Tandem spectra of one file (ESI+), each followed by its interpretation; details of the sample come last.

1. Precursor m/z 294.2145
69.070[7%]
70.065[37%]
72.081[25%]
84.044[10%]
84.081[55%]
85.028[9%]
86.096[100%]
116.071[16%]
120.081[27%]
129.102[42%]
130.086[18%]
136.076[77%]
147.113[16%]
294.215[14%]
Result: By mass alone: 147.113 C6H15N2O2+, 130.086 C6H12NO2+, 129.102 C6H13N2O+, 116.071 C5H10NO2+, 86.096 C5H12N+, 85.028 C4H5O2+, 84.081 C5H10N+, 84.044 C4H6NO+, 72.081 C4H10N+, 70.065 C4H8N+, 69.070 C5H9+. Commonly read as 86.096 (leucine or isoleucine immonium), 84.081 (lysine or pipecolate immonium), 70.065 (proline immonium), though other structures fit. RT = 2.3 min

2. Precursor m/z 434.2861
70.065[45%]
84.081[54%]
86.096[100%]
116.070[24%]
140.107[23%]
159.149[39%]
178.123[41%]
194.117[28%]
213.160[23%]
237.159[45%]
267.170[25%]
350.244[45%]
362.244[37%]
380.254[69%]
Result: Mass differences fit 3 H2O to 380.254. By mass alone: 159.149 C8H19N2O+, 140.107 C8H14NO+, 116.070 C5H10NO2+, 86.096 C5H12N+, 84.081 C5H10N+, 70.065 C4H8N+. Commonly read as 86.096 (leucine or isoleucine immonium), 84.081 (lysine or pipecolate immonium), 70.065 (proline immonium), though other structures fit. RT = 2.3 min

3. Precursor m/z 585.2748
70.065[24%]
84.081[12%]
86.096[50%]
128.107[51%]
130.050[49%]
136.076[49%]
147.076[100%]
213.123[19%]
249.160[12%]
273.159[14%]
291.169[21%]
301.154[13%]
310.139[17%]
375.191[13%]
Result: Candidate ion formulas, none certain: C26H41N4O11+, score 0.73. If right, neutral C26H40N4O11, [M+H]+. Under C26H41N4O11+: fragments: 375.191 C20H27N2O5+, 310.139 C14H20N3O5+, 301.154 C17H21N2O3+, 291.169 C16H23N2O3+, 273.159 C16H21N2O2+, 249.160 C14H21N2O2+, 213.123 C10H17N2O3+, 147.076 C5H11N2O3+, 136.076 C8H10NO+, 130.050 C5H8NO3+, 128.107 C7H14NO+, 86.096 C5H12N+, 84.081 C5H10N+, 70.065 C4H8N+. RT = 2.3 min

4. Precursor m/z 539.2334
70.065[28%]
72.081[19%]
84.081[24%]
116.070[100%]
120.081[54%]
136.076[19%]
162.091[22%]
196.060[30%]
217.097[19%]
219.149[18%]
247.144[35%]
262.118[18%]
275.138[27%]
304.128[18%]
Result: By mass alone: 136.076 C8H10NO+, 120.081 C8H10N+, 116.070 C5H10NO2+, 84.081 C5H10N+, 72.081 C4H10N+, 70.065 C4H8N+. Commonly read as 136.076 (tyrosine immonium), 120.081 (phenylalanine immonium), 84.081 (lysine or pipecolate immonium), though other structures fit. Candidate ion formulas, none certain: C24H35N4O10+, score 0.08. RT = 2.3 min

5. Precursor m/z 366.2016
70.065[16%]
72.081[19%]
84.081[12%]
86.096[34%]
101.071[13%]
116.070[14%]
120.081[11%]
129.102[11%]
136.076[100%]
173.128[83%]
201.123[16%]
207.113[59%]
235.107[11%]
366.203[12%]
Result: Tentatively Thr-Val-Phe, CC(C)C(NC(=O)C(N)C(C)O)C(=O)NC(Cc1ccccc1)C(=O)O or a related isomer (C18H27N3O5, [M+H]+). Likely class: Polypeptides. RT = 2.4 min.
Candidates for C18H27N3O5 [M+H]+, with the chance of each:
- Thr-Val-Phe, CC(C)C(NC(=O)C(N)C(C)O)C(=O)NC(Cc1ccccc1)C(=O)O (58%)
- Val-Thr-Phe, CC(C)C(N)C(=O)NC(C(=O)NC(Cc1ccccc1)C(=O)O)C(C)O (3%)
- other (39%)
Annotated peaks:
- 70.065 C4H8N+
- 72.081 C4H10N+
- 84.081 C5H10N+
- 86.096 C5H12N+
- 101.071 C4H9N2O+
- 116.070 C5H10NO2+
- 120.081 C8H10N+
- 129.102 C6H13N2O+
- 136.076 C8H10NO+
- 173.128 C8H17N2O2+ (C10H11NO3 lost)
- 201.123 C9H17N2O3+ (C9H11NO2 lost)
- 207.113 C11H15N2O2+ (C7H13NO3 lost)
- 235.107 C12H15N2O3+ (C6H13NO2 lost)
- 366.203 precursor

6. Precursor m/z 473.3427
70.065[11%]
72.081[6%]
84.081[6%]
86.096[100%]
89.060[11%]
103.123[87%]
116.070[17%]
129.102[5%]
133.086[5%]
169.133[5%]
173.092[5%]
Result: Ion formula probably C22H45N6O5+. Another ion of the same compound would help confirm this. RT = 2.4 min.
Annotated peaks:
- 70.065 C4H8N+
- 72.081 C4H10N+
- 84.081 C5H10N+
- 86.096 C5H12N+
- 103.123 C5H15N2+
- 116.070 C5H10NO2+
- 129.102 C6H13N2O+
- 169.133 C9H17N2O+
- 173.092 C7H13N2O3+

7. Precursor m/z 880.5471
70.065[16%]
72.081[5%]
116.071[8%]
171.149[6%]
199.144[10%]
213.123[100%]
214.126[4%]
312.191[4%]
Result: By mass alone: 116.071 C5H10NO2+, 70.065 C4H8N+. Commonly read as 70.065 (proline immonium), though other structures fit. RT = 2.4 min

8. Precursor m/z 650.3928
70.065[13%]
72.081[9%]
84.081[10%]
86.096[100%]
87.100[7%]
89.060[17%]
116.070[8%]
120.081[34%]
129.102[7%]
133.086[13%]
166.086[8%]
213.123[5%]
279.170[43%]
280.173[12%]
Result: By mass alone: 133.086 C6H13O3+, 120.081 C8H10N+, 116.070 C5H10NO2+, 89.060 C4H9O2+, 86.096 C5H12N+, 84.081 C5H10N+, 72.081 C4H10N+, 70.065 C4H8N+. Commonly read as 120.081 (phenylalanine immonium), 89.060 (polyethylene glycol unit), 86.096 (leucine or isoleucine immonium), though other structures fit. RT = 2.4 min

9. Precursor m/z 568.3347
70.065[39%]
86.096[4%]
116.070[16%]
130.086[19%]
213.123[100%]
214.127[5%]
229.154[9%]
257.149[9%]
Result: By mass alone: 130.086 C6H12NO2+, 116.070 C5H10NO2+, 70.065 C4H8N+. Commonly read as 70.065 (proline immonium), though other structures fit. RT = 2.5 min

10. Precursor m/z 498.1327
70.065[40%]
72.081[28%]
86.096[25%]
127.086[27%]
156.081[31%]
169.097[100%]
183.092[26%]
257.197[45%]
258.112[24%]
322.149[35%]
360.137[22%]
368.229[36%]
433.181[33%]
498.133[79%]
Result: By mass alone: 169.097 C8H13N2O2+, 156.081 C11H10N+, 127.086 C6H11N2O+, 86.096 C5H12N+, 72.081 C4H10N+, 70.065 C4H8N+. Commonly read as 70.065 (proline immonium), though other structures fit. RT = 2.5 min

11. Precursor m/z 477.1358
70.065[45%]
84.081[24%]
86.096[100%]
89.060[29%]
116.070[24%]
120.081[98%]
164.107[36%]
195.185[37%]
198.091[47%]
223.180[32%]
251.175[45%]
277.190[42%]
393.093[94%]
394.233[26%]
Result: By mass alone: 164.107 C10H14NO+, 120.081 C8H10N+, 116.070 C5H10NO2+, 89.060 C4H9O2+, 86.096 C5H12N+, 84.081 C5H10N+, 70.065 C4H8N+. Commonly read as 120.081 (phenylalanine immonium), 89.060 (polyethylene glycol unit), 86.096 (leucine or isoleucine immonium), though other structures fit. Candidate ion formulas, none certain: C18H25N2O13+, score 0.11. RT = 2.5 min

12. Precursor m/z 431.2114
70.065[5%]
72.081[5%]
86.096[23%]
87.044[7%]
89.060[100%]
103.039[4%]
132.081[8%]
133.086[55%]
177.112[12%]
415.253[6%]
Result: By mass alone: 132.081 C9H10N+, 89.060 C4H9O2+, 87.044 C4H7O2+, 86.096 C5H12N+. Commonly read as 89.060 (polyethylene glycol unit), 86.096 (leucine or isoleucine immonium), though other structures fit. RT = 2.5 min

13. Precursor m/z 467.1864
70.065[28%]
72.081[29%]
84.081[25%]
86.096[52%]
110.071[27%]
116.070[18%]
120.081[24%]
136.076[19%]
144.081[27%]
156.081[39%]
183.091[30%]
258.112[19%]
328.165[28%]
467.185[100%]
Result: By mass alone: 156.081 C11H10N+, 144.081 C10H10N+, 136.076 C8H10NO+, 120.081 C8H10N+, 116.070 C5H10NO2+, 110.071 C5H8N3+, 86.096 C5H12N+, 84.081 C5H10N+, 72.081 C4H10N+, 70.065 C4H8N+. Commonly read as 136.076 (tyrosine immonium), 120.081 (phenylalanine immonium), 110.071 (histidine immonium), though other structures fit. RT = 2.5 min

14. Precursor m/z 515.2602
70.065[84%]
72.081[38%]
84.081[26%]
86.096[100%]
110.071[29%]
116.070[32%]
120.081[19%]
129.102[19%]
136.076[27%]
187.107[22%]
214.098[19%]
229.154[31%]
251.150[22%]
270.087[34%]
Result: Ion formula probably C25H35N6O6+. RT = 2.5 min.
Annotated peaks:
- 70.065 C4H8N+
- 72.081 C4H10N+
- 84.081 C5H10N+
- 86.096 C5H12N+
- 110.071 C5H8N3+
- 116.070 C5H10NO2+
- 120.081 C8H10N+
- 129.102 C6H13N2O+
- 136.076 C8H10NO+
- 187.107 C8H15N2O3+
- 214.098 C12H12N3O+
- 229.154 C11H21N2O3+
- 251.150 C12H19N4O2+
- 270.087 C14H12N3O3+

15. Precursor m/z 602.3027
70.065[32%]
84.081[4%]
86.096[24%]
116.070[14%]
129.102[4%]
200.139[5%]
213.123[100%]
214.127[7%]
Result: By mass alone: 116.070 C5H10NO2+, 86.096 C5H12N+, 70.065 C4H8N+. Commonly read as 86.096 (leucine or isoleucine immonium), 70.065 (proline immonium), though other structures fit. RT = 2.5 min

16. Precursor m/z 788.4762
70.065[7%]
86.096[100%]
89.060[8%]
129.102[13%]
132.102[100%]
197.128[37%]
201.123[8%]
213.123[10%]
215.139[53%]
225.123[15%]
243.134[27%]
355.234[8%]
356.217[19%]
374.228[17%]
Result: By mass alone: 132.102 C6H14NO2+, 129.102 C6H13N2O+, 89.060 C4H9O2+, 86.096 C5H12N+, 70.065 C4H8N+. Commonly read as 86.096 (leucine or isoleucine immonium), though other structures fit. RT = 2.6 min

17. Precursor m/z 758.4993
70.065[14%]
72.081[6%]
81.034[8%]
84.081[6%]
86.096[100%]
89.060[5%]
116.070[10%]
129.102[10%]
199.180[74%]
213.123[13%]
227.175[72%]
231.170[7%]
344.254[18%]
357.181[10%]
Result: By mass alone: 116.070 C5H10NO2+, 86.096 C5H12N+, 84.081 C5H10N+, 81.034 C5H5O+, 72.081 C4H10N+, 70.065 C4H8N+. Commonly read as 86.096 (leucine or isoleucine immonium), though other structures fit. RT = 2.6 min

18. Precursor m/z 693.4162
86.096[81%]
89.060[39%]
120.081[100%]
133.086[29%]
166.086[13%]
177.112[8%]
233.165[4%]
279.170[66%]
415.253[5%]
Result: By mass alone: 133.086 C6H13O3+, 120.081 C8H10N+, 89.060 C4H9O2+, 86.096 C5H12N+. Commonly read as 133.086 (polyethylene glycol unit), 120.081 (phenylalanine immonium), 89.060 (polyethylene glycol unit), though other structures fit. Candidate ion formulas, none certain: C33H61N2O13+, score 0.23. RT = 2.6 min

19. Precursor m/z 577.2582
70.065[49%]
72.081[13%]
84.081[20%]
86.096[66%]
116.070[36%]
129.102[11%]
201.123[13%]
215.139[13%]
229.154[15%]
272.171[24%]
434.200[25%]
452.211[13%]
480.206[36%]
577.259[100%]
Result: By mass alone: 129.102 C6H13N2O+, 116.070 C5H10NO2+, 86.096 C5H12N+, 84.081 C5H10N+, 72.081 C4H10N+, 70.065 C4H8N+. Commonly read as 86.096 (leucine or isoleucine immonium), 84.081 (lysine or pipecolate immonium), 70.065 (proline immonium), though other structures fit. RT = 2.6 min

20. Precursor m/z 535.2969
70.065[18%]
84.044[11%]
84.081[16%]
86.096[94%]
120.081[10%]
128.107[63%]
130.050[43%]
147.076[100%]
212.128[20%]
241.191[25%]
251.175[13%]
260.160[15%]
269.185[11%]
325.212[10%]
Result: Ion C23H43N4O10+, likely [M+H]+ of C23H42N4O10; structure open. Likely class: Carboxylic acids and derivatives. A better scan would help confirm this. RT = 2.6 min.
Annotated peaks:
- 70.065 C4H8N+
- 84.044 C4H6NO+
- 84.081 C5H10N+
- 86.096 C5H12N+
- 120.081 C8H10N+
- 128.107 C7H14NO+
- 130.050 C5H8NO3+
- 147.076 C5H11N2O3+
- 212.128 C11H18NO3+
- 241.191 C13H25N2O2+
- 251.175 C14H23N2O2+
- 260.160 C11H22N3O4+
- 269.185 C14H25N2O3+
- 325.212 C17H29N2O4+

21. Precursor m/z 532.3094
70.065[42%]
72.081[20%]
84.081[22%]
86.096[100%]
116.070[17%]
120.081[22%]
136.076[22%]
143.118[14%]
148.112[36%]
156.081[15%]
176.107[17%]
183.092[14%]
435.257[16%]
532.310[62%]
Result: Ion formula probably C25H43N5NaO6+. RT = 2.6 min.
Annotated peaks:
- 70.065 C4H8N+
- 72.081 C4H10N+
- 84.081 C5H10N+
- 86.096 C5H12N+
- 116.070 C5H10NO2+
- 120.081 C8H10N+
- 136.076 C8H10NO+
- 143.118 C7H15N2O+
- 148.112 C10H14N+
- 156.081 C11H10N+
- 176.107 C11H14NO+
- 183.092 C12H11N2+
- 435.257 C20H36N4NaO5+ (C5H7NO lost)
- 532.310 precursor

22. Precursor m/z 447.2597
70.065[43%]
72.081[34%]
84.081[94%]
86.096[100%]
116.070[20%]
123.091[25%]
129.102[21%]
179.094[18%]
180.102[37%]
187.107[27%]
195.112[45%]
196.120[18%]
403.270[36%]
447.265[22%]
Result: Ion formula probably C23H35N4O5+. The call may need more than this one scan. RT = 2.7 min.
Annotated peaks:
- 70.065 C4H8N+
- 72.081 C4H10N+
- 84.081 C5H10N+
- 86.096 C5H12N+
- 116.070 C5H10NO2+
- 123.091 C7H11N2+
- 129.102 C6H13N2O+
- 179.094 C10H13NO2+•
- 180.102 C10H14NO2+
- 187.107 C8H15N2O3+
- 195.112 C10H15N2O2+
- 196.120 C10H16N2O2+•
- 403.270 C22H35N4O3+ (CO2 lost)
- 447.265 precursor

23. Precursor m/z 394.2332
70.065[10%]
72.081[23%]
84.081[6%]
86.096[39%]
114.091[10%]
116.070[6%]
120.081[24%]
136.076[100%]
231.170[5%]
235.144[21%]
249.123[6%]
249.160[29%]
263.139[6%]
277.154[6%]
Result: Ion C20H32N3O5+, likely [M+H]+ of C20H31N3O5; structure open. RT = 2.7 min.
Candidates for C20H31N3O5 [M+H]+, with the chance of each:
- Tyr-Val-Leu, CC(C)CC(NC(=O)C(NC(=O)C(N)Cc1ccc(O)cc1)C(C)C)C(=O)O (7%)
- Val-Tyr-Ile, CCC(C)C(NC(=O)C(Cc1ccc(O)cc1)NC(=O)C(N)C(C)C)C(=O)O (3%)
- other (90%)
Annotated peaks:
- 70.065 C4H8N+
- 72.081 C4H10N+
- 84.081 C5H10N+
- 86.096 C5H12N+
- 114.091 C6H12NO+
- 116.070 C5H10NO2+
- 120.081 C8H10N+
- 136.076 C8H10NO+
- 231.170 C11H23N2O3+ (C9H9NO2 lost)
- 235.144 C13H19N2O2+ (C7H13NO3 lost)
- 249.123 C13H17N2O3+ (C7H15NO2 lost)
- 249.160 C14H21N2O2+ (C6H11NO3 lost)
- 263.139 C14H19N2O3+ (C6H13NO2 lost)
- 277.154 C15H21N2O3+ (C5H11NO2 lost)

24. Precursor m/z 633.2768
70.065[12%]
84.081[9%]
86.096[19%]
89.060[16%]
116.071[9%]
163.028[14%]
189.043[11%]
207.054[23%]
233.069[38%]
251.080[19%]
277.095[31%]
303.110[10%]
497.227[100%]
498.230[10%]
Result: By mass alone: 116.071 C5H10NO2+, 89.060 C4H9O2+, 86.096 C5H12N+, 84.081 C5H10N+, 70.065 C4H8N+. Commonly read as 89.060 (polyethylene glycol unit), 86.096 (leucine or isoleucine immonium), though other structures fit. RT = 2.7 min

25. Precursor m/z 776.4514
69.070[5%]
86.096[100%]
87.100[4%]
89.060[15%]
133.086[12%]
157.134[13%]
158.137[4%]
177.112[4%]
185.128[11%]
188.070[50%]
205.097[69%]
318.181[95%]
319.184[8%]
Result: By mass alone: 157.134 C8H17N2O+, 133.086 C6H13O3+, 89.060 C4H9O2+, 86.096 C5H12N+, 69.070 C5H9+. Commonly read as 89.060 (polyethylene glycol unit), 86.096 (leucine or isoleucine immonium), though other structures fit. RT = 2.7 min

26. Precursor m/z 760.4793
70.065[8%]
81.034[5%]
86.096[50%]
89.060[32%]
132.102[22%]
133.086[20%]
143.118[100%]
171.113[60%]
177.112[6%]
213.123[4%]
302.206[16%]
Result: By mass alone: 171.113 C8H15N2O2+, 143.118 C7H15N2O+, 133.086 C6H13O3+, 132.102 C6H14NO2+, 89.060 C4H9O2+, 86.096 C5H12N+, 70.065 C4H8N+. Commonly read as 133.086 (polyethylene glycol unit), 89.060 (polyethylene glycol unit), 86.096 (leucine or isoleucine immonium), though other structures fit. RT = 2.7 min

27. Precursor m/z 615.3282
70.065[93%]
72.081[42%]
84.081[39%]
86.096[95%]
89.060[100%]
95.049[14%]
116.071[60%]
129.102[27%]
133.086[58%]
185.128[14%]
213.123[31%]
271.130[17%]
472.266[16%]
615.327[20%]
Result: By mass alone: 133.086 C6H13O3+, 116.071 C5H10NO2+, 95.049 C6H7O+, 89.060 C4H9O2+, 86.096 C5H12N+, 84.081 C5H10N+, 72.081 C4H10N+, 70.065 C4H8N+. Commonly read as 133.086 (polyethylene glycol unit), 89.060 (polyethylene glycol unit), 86.096 (leucine or isoleucine immonium), though other structures fit. RT = 2.8 min

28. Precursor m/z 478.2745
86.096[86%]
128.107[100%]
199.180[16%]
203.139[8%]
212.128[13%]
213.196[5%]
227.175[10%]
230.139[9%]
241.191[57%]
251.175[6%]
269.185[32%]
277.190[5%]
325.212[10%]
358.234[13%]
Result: Ion C21H40N3O9+, likely [M+H]+ of C21H39N3O9; structure open. RT = 2.8 min.
Annotated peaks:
- 86.096 C5H12N+
- 128.107 C7H14NO+
- 199.180 C11H23N2O+
- 203.139 C9H19N2O3+
- 212.128 C11H18NO3+
- 213.196 C12H25N2O+
- 227.175 C12H23N2O2+
- 230.139 C11H20NO4+
- 241.191 C13H25N2O2+
- 251.175 C14H23N2O2+
- 269.185 C14H25N2O3+
- 325.212 C17H29N2O4+ (C4H11NO5 lost)
- 358.234 C17H32N3O5+ (C4H8O4 lost)

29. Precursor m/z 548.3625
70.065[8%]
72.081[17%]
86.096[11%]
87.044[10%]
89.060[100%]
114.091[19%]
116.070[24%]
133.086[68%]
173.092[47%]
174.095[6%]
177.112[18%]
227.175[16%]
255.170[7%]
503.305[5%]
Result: The ion is C24H54NO12+. Likely class: Organooxygen compounds. A better scan would help confirm this. RT = 2.8 min.
Annotated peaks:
- 87.044 C4H7O2+
- 89.060 C4H9O2+
- 133.086 C6H13O3+
- 177.112 C8H17O4+
- 503.305 C22H47O12+ (C2H7N lost)

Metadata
Species: Homo sapiens
Acquired on: Q Exactive
Study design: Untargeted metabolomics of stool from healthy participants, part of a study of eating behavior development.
Material: stool
Method: C18 RP-UHPLC, Q Exactive, positive mode
Clinical group: healthy
Extract: ethanol-water (9:1)
Title: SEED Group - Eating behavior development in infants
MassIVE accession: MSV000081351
